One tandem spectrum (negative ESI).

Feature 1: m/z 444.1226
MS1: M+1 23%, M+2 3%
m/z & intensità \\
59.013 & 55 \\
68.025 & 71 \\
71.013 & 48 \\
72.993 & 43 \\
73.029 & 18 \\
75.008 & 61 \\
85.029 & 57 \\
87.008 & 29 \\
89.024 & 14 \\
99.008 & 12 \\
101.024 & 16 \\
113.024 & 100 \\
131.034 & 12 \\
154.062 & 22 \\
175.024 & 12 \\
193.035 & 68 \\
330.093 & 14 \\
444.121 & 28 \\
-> Small ions: 154.062 C6H8N3O2-, 131.034 C5H7O4-, 113.024 C5H5O3-, 101.024 C4H5O3-, 99.008 C4H3O3-, 89.024 C3H5O3-, 87.008 C3H3O3-, 85.029 C4H5O2-, 75.008 C2H3O3-, 73.029 C3H5O2-, 72.993 C2HO3-, 71.013 C3H3O2-, 68.025 C2H2N3-, 59.013 C2H3O2-. No formula scored well. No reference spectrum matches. Elutes at 6.5 min. Energy setting: 35.

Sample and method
Organism: Homo sapiens
Instrument: Thermo Orbitrap Fusion Lumos Tribrid
Material: bone marrow serum
Clinical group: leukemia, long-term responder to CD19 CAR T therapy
Method: HILIC negative
Treatment: CD19 CAR T cell therapy
Time: day 28 after CAR T infusion
Sample: sample source: Bone marrow serum
Dataset: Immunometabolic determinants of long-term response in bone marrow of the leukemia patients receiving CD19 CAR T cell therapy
